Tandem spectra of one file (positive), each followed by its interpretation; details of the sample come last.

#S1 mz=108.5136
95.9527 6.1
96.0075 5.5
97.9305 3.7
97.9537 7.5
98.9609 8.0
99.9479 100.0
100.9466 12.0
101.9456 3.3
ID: Reads as inorganic or metal-containing ion. Eluted at 676 s.

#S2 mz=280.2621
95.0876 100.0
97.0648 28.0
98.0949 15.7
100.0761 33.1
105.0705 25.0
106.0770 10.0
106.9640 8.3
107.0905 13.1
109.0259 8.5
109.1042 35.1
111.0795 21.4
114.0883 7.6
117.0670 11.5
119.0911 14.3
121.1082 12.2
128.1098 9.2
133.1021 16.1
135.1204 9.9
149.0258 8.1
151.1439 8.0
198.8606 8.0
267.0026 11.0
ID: Tentative composition C18H34NO+. This scan alone may not settle the call. Some main peaks are unassigned, so the spectrum may be mixed. Eluted at 646 s.

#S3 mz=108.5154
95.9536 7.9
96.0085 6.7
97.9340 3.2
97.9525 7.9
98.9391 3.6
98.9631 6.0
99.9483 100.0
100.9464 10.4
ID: Reads as inorganic or metal-containing ion. Eluted at 565 s.

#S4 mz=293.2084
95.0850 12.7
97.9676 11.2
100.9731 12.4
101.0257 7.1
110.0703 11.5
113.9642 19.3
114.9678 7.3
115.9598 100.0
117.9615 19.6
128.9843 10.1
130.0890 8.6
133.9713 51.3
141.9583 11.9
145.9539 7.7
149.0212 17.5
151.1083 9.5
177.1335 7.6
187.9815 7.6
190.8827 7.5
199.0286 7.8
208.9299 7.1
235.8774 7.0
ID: Tentative composition C16H30NaO3+. This ion alone may not settle the call. Some main peaks are unassigned, so the spectrum may be mixed. Eluted at 599 s.

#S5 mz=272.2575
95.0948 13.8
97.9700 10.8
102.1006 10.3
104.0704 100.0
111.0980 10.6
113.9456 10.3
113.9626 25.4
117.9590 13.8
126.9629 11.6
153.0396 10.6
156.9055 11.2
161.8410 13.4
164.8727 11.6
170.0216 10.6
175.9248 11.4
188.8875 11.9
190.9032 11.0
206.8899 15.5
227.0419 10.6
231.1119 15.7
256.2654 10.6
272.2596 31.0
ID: Tentative composition C16H34NO2+. Some main peaks are unassigned, so the spectrum may be mixed. Eluted at 556 s.

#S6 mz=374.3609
95.0859 15.4 "C7H11+"
97.0622 7.3
106.0950 11.4
113.9635 8.8
114.0940 21.4
115.9626 8.8
126.1451 7.3
130.0861 9.7 "C6H12NO2+"
132.1012 74.6 "C6H14NO2+"
132.9717 7.4
150.1124 90.9 "C6H16NO3+"
151.1132 17.5
218.8593 8.0
255.2398 8.1
283.2836 11.5
298.3145 9.7
312.3312 8.1
313.1949 7.2
330.3408 37.5
330.3904 8.1
331.3330 15.0
374.3629 100.0 "precursor"
ID: Tentative composition C22H48NO3+. Eluted at 667 s.
Chance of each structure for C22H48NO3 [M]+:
- hexadecyl-tris(2-hydroxyethyl)azanium, CCCCCCCCCCCCCCCC[N+](CCO)(CCO)CCO 0.14
- none of these 0.86

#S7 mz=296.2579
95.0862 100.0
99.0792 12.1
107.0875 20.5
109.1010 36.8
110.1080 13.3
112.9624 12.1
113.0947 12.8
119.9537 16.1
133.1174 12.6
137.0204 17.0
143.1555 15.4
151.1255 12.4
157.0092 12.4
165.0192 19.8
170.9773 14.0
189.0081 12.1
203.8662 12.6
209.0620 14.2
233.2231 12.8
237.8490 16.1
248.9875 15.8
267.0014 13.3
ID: Tentative composition C18H34NO2+. Some main peaks are unassigned, so the spectrum may be mixed. Eluted at 674 s.

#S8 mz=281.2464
95.0511 15.8 "C6H7O+"
95.0857 100.0 "C7H11+"
96.0888 16.8
97.0652 14.7 "C6H9O+"
97.1017 31.0 "C7H13+"
100.0750 14.6
105.0697 12.9 "C8H9+"
107.0853 14.1 "C8H11+"
109.0605 6.2
109.1010 33.4 "C8H13+"
110.1082 9.9
111.0817 15.1 "C7H11O+"
119.0797 7.9
123.1181 12.5 "C9H15+"
124.8798 6.8
133.1043 13.2
147.1211 8.2
149.0197 6.7
149.1278 12.3
159.0051 6.9
161.1356 17.9
262.9352 7.4
ID: Tentative composition C18H33O2+. Eluted at 659 s.

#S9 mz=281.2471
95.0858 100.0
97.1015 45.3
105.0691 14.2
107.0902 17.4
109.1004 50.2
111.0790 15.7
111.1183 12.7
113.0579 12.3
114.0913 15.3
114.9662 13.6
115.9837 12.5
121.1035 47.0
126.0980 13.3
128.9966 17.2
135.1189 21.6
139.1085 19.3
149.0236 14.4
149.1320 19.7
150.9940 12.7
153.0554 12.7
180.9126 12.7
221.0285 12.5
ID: Tentative composition C18H33O2+. Some main peaks are unassigned, so the spectrum may be mixed. Eluted at 657 s.

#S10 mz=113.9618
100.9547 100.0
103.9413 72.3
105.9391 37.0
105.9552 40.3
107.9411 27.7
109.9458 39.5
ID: Reads as inorganic or metal-containing ion. Eluted at 612 s.

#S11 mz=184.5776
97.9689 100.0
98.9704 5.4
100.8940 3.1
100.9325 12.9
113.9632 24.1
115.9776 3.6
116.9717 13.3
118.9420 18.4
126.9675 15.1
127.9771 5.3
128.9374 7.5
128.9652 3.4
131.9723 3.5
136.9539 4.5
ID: Reads as inorganic or metal-containing ion. Eluted at 624 s.

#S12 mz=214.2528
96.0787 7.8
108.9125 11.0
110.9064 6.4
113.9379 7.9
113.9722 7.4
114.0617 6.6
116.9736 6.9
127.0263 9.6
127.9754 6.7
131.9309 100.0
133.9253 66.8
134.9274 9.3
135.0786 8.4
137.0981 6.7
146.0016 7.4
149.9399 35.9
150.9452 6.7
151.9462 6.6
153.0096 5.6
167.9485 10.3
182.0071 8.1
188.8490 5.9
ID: Tentative composition C14H32N+. Some main peaks are unassigned, so the spectrum may be mixed. Eluted at 618 s.

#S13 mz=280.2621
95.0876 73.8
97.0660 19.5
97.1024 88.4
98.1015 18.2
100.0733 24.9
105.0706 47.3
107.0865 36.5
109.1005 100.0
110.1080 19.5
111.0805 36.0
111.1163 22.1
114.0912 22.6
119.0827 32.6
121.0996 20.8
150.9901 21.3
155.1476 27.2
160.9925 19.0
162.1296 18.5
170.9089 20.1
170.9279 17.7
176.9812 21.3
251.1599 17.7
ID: Tentative composition C18H34NO+. Some main peaks are unassigned, so the spectrum may be mixed. Eluted at 648 s.

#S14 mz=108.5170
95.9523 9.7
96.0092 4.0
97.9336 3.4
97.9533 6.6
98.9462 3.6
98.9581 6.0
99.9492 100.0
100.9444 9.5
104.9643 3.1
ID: Reads as inorganic or metal-containing ion. Eluted at 610 s.

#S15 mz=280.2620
95.0468 21.2
95.0850 100.0 "C7H11+"
97.0664 23.1 "C6H9O+"
97.1034 11.0
97.9680 8.1
98.1011 7.8
100.0746 27.7 "C5H10NO+"
105.0681 15.3 "C8H9+"
107.0874 22.7 "C8H11+"
109.0638 8.6 "C7H9O+"
109.1001 36.9 "C8H13+"
111.0788 10.1 "C7H11O+"
112.0736 18.8
113.9634 8.7
119.0857 15.7 "C9H11+"
121.1022 30.0 "C9H13+"
123.1220 9.2
133.1006 12.7 "C10H13+"
135.1157 8.4 "C10H15+"
137.0943 9.4 "C9H13O+"
149.1215 8.3
156.9692 12.1
ID: Tentative composition C18H34NO+. Eluted at 660 s.

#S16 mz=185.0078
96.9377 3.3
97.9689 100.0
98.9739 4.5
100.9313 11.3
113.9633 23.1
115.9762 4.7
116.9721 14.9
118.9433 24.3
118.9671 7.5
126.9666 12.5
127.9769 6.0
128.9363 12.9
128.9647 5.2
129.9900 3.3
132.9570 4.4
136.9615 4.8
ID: Reads as inorganic or metal-containing ion. Eluted at 644 s.

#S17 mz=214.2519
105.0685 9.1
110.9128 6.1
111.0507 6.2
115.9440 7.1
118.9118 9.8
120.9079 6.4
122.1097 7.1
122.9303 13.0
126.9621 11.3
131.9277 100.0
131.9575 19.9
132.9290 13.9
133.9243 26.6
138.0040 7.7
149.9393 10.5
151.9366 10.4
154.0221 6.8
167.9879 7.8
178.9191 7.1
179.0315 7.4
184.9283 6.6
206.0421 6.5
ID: Tentative composition C14H32N+. This scan alone may not settle the call. Some main peaks are unassigned, so the spectrum may be mixed. Eluted at 619 s.

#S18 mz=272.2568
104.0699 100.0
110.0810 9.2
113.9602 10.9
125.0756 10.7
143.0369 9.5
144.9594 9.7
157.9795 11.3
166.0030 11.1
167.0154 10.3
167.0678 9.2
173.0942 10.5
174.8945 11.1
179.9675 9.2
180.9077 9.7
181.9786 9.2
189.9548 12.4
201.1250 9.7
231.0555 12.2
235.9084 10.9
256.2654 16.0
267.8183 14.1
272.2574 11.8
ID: Tentative composition C16H34NO2+. Eluted at 557 s.

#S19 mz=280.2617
95.0503 17.3 "C6H7O+"
95.0854 100.0 "C7H11+"
96.0887 10.7
97.1015 16.9 "C7H13+"
98.0947 10.6 "C6H12N+"
99.0766 13.3
100.0741 26.2 "C5H10NO+"
107.0889 15.3
109.1000 90.3 "C8H13+"
114.0946 13.8
119.0845 39.8 "C9H11+"
123.1191 22.7
134.1055 13.1
149.0213 16.3
149.1324 13.4 "C11H17+"
153.0325 11.4
154.0501 11.7
155.0213 11.9
161.1303 10.4
170.9087 14.8
180.9109 12.1
268.0247 10.9
ID: Tentative composition C18H34NO+. This scan alone may not settle the call. Eluted at 647 s.

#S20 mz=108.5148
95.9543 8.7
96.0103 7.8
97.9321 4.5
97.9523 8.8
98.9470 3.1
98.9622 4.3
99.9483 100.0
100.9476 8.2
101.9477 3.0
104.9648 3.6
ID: Reads as inorganic or metal-containing ion. Eluted at 549 s.

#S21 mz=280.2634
95.0494 9.3 "C6H7O+"
95.0857 100.0 "C7H11+"
96.0893 11.9
97.0635 12.3 "C6H9O+"
97.1011 27.9 "C7H13+"
100.0746 13.7 "C5H10NO+"
100.1135 8.5 "C6H14N+"
105.0677 11.3
107.0859 15.9 "C8H11+"
109.1010 30.7 "C8H13+"
111.0822 10.2 "C7H11O+"
111.1205 10.1
114.0949 12.5
119.0855 15.0 "C9H11+"
123.0781 14.9
123.1174 8.7 "C9H15+"
133.0975 9.7
135.1152 7.4 "C10H15+"
147.1143 9.3
149.0217 16.7
151.1122 9.7 "C10H15O+"
168.0050 7.4
ID: Tentative composition C18H34NO+. Eluted at 668 s.

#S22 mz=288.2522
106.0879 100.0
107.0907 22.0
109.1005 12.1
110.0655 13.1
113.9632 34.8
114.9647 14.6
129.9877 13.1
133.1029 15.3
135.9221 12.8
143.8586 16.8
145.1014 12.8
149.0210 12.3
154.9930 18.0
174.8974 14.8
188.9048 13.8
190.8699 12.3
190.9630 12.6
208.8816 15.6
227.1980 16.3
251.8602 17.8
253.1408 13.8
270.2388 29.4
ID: Tentatively Lauryl diethanolamide, CCCCCCCCCCCC(=O)N(CCO)CCO or a related isomer (C16H33NO3, [M+H]+). Some main peaks are unassigned, so the spectrum may be mixed. Eluted at 607 s.

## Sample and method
Source: Penicillium solitum
Acquired on: compact
Preparation in this study: Cultures grown on Cheese Curd Agar, extracted with acetonitrile, analysed by LC-MS/MS on a Bruker compact instrument.
Sample metadata: method: LC-MS/MS, Bruker compact; extract: acetonitrile; genotype: laeA knockout; medium: Cheese Curd Agar
Title: 20200304 WT laeA P.solitum extracts
Accession: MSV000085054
